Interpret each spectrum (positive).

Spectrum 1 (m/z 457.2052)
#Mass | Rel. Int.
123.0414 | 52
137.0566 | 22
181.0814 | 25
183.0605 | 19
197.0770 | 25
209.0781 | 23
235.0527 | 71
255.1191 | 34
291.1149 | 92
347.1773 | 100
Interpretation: Best ion formula, uncertain: C20H34NaO10+. A better scan would help confirm this. Retention time: 409 s.

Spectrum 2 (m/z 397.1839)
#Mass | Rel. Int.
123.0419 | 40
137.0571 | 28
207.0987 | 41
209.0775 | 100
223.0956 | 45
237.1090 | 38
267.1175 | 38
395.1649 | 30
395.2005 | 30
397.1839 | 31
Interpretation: Likely formula C18H30O8 ([M+Na]+, ion C18H30NaO8+). A better scan would help confirm this. (p = 0.84). Retention time: 408 s.

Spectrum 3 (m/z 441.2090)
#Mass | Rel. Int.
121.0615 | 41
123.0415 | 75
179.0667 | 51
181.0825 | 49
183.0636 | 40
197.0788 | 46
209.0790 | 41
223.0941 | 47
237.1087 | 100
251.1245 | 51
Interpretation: Likely formula C20H34O9 ([M+Na]+, ion C20H34NaO9+). A better scan would help confirm this. (p = 0.77). Retention time: 403 s.

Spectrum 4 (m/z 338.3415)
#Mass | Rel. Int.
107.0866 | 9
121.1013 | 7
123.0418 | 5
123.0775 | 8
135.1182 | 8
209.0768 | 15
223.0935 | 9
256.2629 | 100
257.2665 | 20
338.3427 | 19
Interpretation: Likely formula C22H43NO ([M+H]+, ion C22H44NO+). (p = 0.78). Retention time: 402 s.

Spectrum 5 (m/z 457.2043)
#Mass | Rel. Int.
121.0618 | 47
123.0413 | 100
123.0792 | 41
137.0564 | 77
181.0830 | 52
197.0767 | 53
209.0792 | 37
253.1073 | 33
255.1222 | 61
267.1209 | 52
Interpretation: Likely formula C20H34O10 ([M+Na]+, ion C20H34NaO10+). A better scan would help confirm this. (p = 0.72). Retention time: 406 s.

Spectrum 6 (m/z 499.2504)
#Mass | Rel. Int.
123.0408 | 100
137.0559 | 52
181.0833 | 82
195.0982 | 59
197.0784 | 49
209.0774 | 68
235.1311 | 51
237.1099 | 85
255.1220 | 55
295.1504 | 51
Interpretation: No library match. Candidate ion formulas, none certain: C23H40NaO10+ (score 0.12, explains 96%). Retention time: 410 s.

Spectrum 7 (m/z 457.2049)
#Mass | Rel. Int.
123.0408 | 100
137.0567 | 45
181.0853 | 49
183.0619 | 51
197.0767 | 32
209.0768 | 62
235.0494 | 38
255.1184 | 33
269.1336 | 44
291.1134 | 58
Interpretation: Likely formula C20H34O10 ([M+Na]+, ion C20H34NaO10+). A better scan would help confirm this. (p = 0.78). Retention time: 411 s.

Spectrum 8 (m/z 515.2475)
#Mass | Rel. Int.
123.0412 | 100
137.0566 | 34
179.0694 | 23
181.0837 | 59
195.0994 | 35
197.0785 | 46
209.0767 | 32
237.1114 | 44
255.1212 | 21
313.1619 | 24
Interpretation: Best ion formula, uncertain: C21H35N6O9+. This spectrum alone may not be enough to confirm it. (p = 0.56). Retention time: 407 s.

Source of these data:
Sample origin: Sarocladium kiliense
Instrument: impact HD
Preparation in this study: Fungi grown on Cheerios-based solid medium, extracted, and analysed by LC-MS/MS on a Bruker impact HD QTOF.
Sample: material: fungal culture extract; medium: Cheerios-based medium
Data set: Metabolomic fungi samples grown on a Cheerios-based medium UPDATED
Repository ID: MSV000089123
